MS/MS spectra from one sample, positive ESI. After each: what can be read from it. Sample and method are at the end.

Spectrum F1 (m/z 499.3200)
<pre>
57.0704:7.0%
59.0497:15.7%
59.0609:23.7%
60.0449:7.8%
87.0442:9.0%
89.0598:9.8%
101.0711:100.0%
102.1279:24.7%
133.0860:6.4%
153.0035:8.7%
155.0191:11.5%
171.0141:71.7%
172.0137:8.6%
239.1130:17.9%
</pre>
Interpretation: By mass alone: 102.1279 C6H16N+, 101.0711 C4H9N2O+, 89.0598 C4H9O2+, 87.0442 C4H7O2+, 60.0449 C2H6NO+, 59.0609 C2H7N2+, 59.0497 C3H7O+, 57.0704 C4H9+. Elutes at 320 s.

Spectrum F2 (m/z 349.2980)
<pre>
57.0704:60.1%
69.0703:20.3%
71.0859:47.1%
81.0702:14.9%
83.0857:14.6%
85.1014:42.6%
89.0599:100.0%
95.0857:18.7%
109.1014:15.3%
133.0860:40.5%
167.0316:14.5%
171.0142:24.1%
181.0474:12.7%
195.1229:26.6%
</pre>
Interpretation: Tentatively 2-[2-[2-(2-undecoxyethoxy)ethoxy]ethoxy]ethanol, CCCCCCCCCCCOCCOCCOCCOCCO or a related isomer (C19H40O5, [M+H]+). Class: Organooxygen compounds. (p = 0.64). Elutes at 321 s.
Ranked candidates for C19H40O5 [M+H]+: 2-[2-[2-(2-undecoxyethoxy)ethoxy]ethoxy]ethanol, CCCCCCCCCCCOCCOCCOCCOCCO (64%); not listed (36%)
Annotated peaks: 57.0704: C4H9+; 69.0703: C5H9+; 71.0859: C5H11+; 81.0702: C6H9+; 83.0857: C6H11+; 85.1014: C6H13+; 95.0857: C7H11+; 109.1014: C8H13+; 195.1229: C8H19O5+

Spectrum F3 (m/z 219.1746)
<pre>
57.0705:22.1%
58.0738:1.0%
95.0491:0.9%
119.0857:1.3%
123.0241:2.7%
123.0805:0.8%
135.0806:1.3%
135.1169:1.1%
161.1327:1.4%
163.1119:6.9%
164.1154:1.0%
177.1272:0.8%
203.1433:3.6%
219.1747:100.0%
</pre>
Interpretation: Tentatively 3,5-Di-tert-butyl-4-hydroxybenzyl alcohol, CC(C)(C)c1cc(CO)cc(C(C)(C)C)c1O (C15H24O2, [M+H-H2O]+). (p = 0.51). Elutes at 321 s.
Ranked candidates: 3,5-Di-tert-butyl-4-hydroxybenzyl alcohol, CC(C)(C)c1cc(CO)cc(C(C)(C)C)c1O as [M+H-H2O]+ (51%); C=C1C=C(C(C)(C)C)C(=O)C(C(C)(C)C)=C1 as [M+H]+ (5%); not listed (44%)
Annotated peaks: 57.0705: C4H9+; 95.0491: C6H7O+; 119.0857: C9H11+; 135.0806: C9H11O+ (loss of C6H12); 135.1169: C10H15+ (loss of C5H8O); 161.1327: C12H17+ (loss of C3H6O); 163.1119: C11H15O+ (loss of C4H8); 203.1433: C14H19O+ (loss of CH4); 219.1747: C15H23O+ precursor

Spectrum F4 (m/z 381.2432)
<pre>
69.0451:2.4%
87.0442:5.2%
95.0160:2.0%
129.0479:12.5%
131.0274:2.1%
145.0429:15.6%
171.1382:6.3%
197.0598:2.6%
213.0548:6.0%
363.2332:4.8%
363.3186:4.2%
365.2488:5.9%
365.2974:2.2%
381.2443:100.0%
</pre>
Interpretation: Precursor loses H2O to 363.2332. By mass alone: 87.0442 C4H7O2+, 69.0451 C3H5N2+. Formula candidates: C17H37N2O5S+, score 0.46. Elutes at 321 s.

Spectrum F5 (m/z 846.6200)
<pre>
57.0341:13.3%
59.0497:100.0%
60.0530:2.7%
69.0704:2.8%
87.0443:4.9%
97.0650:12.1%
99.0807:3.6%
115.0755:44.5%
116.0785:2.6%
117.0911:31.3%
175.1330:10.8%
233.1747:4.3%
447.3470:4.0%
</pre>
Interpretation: Best ion formula, uncertain: C42H88NO15+. Class: Organooxygen compounds. (p = 0.61). Elutes at 321 s.
Ranked candidates for C42H84O15 [M+NH4]+: CC(O)COC(C)COC(C)COC(C)COC(C)COC(C)COC(C)COC(C)COC(C)COC(C)COC(C)COC(C)COC(C)COCC1CO1 (in silico) (7%); CC(CO)OCC(C)OCC(C)OCC(C)OCC(C)OCC(C)OCC(C)OCC(C)OCC(C)OCC(C)OCC(C)OCC(C)OCC(C)OCC1CO1 (in silico) (3%); not listed (90%)
Annotated peaks: 57.0341: C3H5O+; 59.0497: C3H7O+; 87.0443: C4H7O2+; 97.0650: C6H9O+; 115.0755: C6H11O2+; 117.0911: C6H13O2+; 175.1330: C9H19O3+; 233.1747: C12H25O4+

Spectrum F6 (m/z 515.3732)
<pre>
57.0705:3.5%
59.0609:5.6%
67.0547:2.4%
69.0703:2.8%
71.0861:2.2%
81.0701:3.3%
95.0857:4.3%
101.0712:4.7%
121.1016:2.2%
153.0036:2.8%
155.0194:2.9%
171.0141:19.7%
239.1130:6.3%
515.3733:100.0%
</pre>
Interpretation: By mass alone: 121.1016 C9H13+, 101.0712 C4H9N2O+, 95.0857 C7H11+, 81.0701 C6H9+, 71.0861 C5H11+, 69.0703 C5H9+, 67.0547 C5H7+, 59.0609 C2H7N2+, 57.0705 C4H9+. Elutes at 322 s.

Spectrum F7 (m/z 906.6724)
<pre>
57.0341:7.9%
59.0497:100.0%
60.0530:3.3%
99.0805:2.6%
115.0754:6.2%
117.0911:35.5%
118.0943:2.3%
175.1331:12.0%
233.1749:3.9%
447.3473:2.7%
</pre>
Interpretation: [M+NH4]+ of C45H92O16, probably CC(O)COC(C)COC(C)COC(C)COC(C)COC(C)COC(C)COC(C)COC(C)COC(C)COC(C)COC(C)COC(C)COC(C)COC(C)CO. Class: Organooxygen compounds. (p = 0.78). Elutes at 322 s.
Ranked candidates for C45H92O16 [M+NH4]+: CC(O)COC(C)COC(C)COC(C)COC(C)COC(C)COC(C)COC(C)COC(C)COC(C)COC(C)COC(C)COC(C)COC(C)COC(C)CO (78%); not listed (22%)
Annotated peaks: 57.0341: C3H5O+; 59.0497: C3H7O+; 115.0754: C6H11O2+; 117.0911: C6H13O2+; 175.1331: C9H19O3+

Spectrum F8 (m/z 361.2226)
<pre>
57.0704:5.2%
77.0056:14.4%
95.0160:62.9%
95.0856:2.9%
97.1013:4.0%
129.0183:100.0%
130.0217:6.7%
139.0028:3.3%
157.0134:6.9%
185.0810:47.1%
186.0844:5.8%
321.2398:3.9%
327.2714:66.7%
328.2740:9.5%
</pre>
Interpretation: Ion C18H33O7+, likely [M+H]+ of C18H32O7; structure open. This scan alone may not settle the call. (p = 0.75). Elutes at 323 s.
Ranked candidates for C18H32O7 [M+H]+: Tributyl citrate, CCCCOC(=O)CC(O)(CC(=O)OCCCC)C(=O)OCCCC (41%); tris(2-methylpropyl) 2-hydroxypropane-1,2,3-tricarboxylate, CC(C)COC(=O)CC(O)(CC(=O)OCC(C)C)C(=O)OCC(C)C (4%); not listed (55%)
Annotated peaks: 57.0704: C4H9+; 129.0183: C5H5O4+; 157.0134: C6H5O5+; 185.0810: C9H13O4+

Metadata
MS platform: Q Exactive
Study design: Data set from a Q Exactive LC-MS/MS study of a cyclic peptide natural product, 94NPD2, which is similar to veraguamides. The runs include the sample, related fraction, blanks and a standard mix; no comparison between biological conditions is designed.
Preparation in this study: Thermo Vanquish UHPLC coupled to Q Exactive, data-dependent acquisition, positive ionisation mode.
Sample metadata: method: Q Exactive, Vanquish, DDA, positive mode
Project: cyclic peptide 94NPD2 - positive mode
Keywords: gnps
